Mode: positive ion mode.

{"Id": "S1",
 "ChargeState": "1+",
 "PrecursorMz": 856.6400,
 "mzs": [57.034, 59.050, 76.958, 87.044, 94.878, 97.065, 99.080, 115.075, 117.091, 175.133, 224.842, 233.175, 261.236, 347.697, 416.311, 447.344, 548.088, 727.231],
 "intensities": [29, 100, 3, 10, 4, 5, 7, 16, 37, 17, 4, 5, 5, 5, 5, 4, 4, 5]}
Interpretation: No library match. No confident formula. By mass alone: 87.044 C4H7O2+, 59.050 C3H7O+, 57.034 C3H5O+. It comes off at 6.5 min.

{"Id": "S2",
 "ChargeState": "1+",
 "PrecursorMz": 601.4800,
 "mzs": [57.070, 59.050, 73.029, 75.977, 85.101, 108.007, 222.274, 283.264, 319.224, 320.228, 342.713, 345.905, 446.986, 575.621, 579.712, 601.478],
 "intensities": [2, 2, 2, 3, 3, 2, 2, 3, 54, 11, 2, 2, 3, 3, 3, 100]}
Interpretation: Likely formula C36H66O5 ([M+Na]+, ion C36H66NaO5+). Another ion of the same compound would help confirm this. Estimated probability 0.75. It comes off at 6.5 min.
Peaks:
  57.070 C4H9+
  59.050 C3H7O+
  85.101 C6H13+
  283.264 C18H35O2+
  319.224 C18H32NaO3+
  601.478 precursor

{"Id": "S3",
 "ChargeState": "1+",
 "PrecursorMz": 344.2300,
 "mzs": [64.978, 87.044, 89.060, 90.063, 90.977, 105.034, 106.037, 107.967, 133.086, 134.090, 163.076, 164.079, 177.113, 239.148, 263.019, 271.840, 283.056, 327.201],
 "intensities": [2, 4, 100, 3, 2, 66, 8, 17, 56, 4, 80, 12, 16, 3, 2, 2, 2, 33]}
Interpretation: [M+NH4]+ of C14H30O8, probably heptaethylene glycol, OCCOCCOCCOCCOCCOCCOCCO. Class: Organooxygen compounds. Estimated probability 0.89. It comes off at 6.5 min.
Peaks:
  89.060 C4H9O2+ (*CCOCCO)
  105.034 C7H5O+
  133.086 C6H13O3+ (*CCOCCOCCO)
  163.076 C10H11O2+ loss of C4H23NO6
  177.113 C8H17O4+ (*CCOCCOCCOCCO)
  327.201 C14H31O8+ loss of NH3
Possible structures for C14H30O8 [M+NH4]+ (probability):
  0.89 heptaethylene glycol, OCCOCCOCCOCCOCCOCCOCCO
  0.11 none of these

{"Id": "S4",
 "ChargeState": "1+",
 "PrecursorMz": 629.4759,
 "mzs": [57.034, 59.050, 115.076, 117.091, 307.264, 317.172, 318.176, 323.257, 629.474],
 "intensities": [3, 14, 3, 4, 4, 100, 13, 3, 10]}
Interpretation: Best ion formula, uncertain: C37H66NaO6+. This spectrum alone may not be enough to confirm it. Estimated probability 0.51. It comes off at 6.5 min.
Peaks:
  59.050 C3H7O+
  307.264 C20H35O2+
  317.172 C17H26NaO4+
  629.474 precursor

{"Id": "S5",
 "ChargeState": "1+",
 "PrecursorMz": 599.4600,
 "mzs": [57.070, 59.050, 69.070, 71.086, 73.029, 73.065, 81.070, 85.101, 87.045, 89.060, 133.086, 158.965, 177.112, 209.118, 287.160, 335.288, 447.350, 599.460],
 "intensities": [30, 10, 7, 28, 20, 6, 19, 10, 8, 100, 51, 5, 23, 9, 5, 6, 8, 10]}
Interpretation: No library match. No confident formula. By mass alone: 89.060 C4H9O2+, 87.045 C4H7O2+, 85.101 C6H13+, 81.070 C6H9+, 73.029 C3H5O2+, 71.086 C5H11+, 69.070 C5H9+, 59.050 C3H7O+, 57.070 C4H9+. It comes off at 6.5 min.

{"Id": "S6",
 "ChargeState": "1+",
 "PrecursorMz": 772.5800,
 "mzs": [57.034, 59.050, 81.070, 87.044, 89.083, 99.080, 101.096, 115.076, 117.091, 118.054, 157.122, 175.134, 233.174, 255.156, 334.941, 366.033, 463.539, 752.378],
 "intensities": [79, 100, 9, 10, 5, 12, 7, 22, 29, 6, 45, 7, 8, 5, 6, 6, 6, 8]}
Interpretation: Likely formula C39H78O13 ([M+NH4]+, ion C39H82NO13+). Estimated probability 0.81. It comes off at 6.5 min.
Peaks:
  57.034 C3H5O+
  59.050 C3H7O+
  81.070 C6H9+
  87.044 C4H7O2+
  99.080 C6H11O+
  101.096 C6H13O+
  115.076 C6H11O2+
  117.091 C6H13O2+
  157.122 C9H17O2+
  175.134 C9H19O3+
  233.174 C12H25O4+
Possible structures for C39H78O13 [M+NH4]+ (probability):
  0.13 C=CCOCC(C)OCC(C)OCC(C)OCC(C)OCC(C)OCC(C)OCC(C)OCC(C)OCC(C)OCC(C)OCC(C)OCC(C)O (in silico)
  0.06 C=CCOC(C)COC(C)COC(C)COC(C)COC(C)COC(C)COC(C)COC(C)COC(C)COC(C)COC(C)COC(C)CO (in silico)
  0.81 none of these

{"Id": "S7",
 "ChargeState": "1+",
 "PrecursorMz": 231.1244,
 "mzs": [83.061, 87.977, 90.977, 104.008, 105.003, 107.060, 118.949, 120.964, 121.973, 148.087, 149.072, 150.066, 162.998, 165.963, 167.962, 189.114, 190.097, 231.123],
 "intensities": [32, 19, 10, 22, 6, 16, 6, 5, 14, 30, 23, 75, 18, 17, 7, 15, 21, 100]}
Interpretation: Best ion formula, uncertain: C12H15N4O+. Another ion of the same compound would help confirm this. Estimated probability 0.50. It comes off at 6.6 min.
Peaks:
  83.061 C4H7N2+ loss of C8H8N2O
  107.060 C6H7N2+ loss of C6H8N2O
  148.087 C8H10N3+ loss of C4H5NO
  149.072 C8H9N2O+ loss of C4H6N2
  150.066 C7H8N3O+ loss of C5H7N
  189.114 C10H13N4+ loss of C2H2O
  190.097 C10H12N3O+ loss of C2H3N
  231.123 precursor

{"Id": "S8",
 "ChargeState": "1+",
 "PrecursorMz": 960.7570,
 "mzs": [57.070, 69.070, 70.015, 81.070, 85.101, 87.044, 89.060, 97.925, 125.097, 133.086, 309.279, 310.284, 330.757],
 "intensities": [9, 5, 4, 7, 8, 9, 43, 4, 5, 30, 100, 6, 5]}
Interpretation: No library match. No confident formula. By mass alone: 89.060 C4H9O2+, 87.044 C4H7O2+, 85.101 C6H13+, 81.070 C6H9+, 57.070 C4H9+. It comes off at 6.6 min.

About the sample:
Sample origin: Homo sapiens
MS platform: Q Exactive
Material: feces
Time: day 7
Method: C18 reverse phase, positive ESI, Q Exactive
Extract: ethanol-water (9:1)
Accession: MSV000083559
